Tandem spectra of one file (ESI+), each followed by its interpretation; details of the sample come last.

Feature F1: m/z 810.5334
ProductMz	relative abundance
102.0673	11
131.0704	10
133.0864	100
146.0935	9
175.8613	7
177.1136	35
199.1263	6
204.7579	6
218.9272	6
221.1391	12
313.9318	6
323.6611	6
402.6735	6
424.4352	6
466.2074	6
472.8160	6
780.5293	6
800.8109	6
Fragments with one fitting formula: 133.0864 C6H13O3+, 131.0704 C6H11O3+. Often a marker: 133.0864 (polyethylene glycol unit); isomers are possible. Formula: undetermined. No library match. Eluted at 4.2 min.

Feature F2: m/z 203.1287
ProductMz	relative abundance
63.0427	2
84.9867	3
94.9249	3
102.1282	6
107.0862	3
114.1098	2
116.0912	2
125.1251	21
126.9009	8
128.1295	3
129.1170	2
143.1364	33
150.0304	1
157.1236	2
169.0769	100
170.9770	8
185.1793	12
Formula: undetermined. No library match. Eluted at 3.1 min.

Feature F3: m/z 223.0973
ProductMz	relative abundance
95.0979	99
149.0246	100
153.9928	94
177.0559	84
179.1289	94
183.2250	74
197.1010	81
[M+H]+ of C12H14O4; best candidate, uncertain: Diethyl phthalate, CCOC(=O)c1ccccc1C(=O)OCC. Eluted at 3.7 min.

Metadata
Species: Homo sapiens
MS platform: LTQ Orbitrap Velos
This injection: treatment: SARS-CoV-2 infection (USA-WA1/2020); material: cells; strain: HEK293T-ACE2
Dataset: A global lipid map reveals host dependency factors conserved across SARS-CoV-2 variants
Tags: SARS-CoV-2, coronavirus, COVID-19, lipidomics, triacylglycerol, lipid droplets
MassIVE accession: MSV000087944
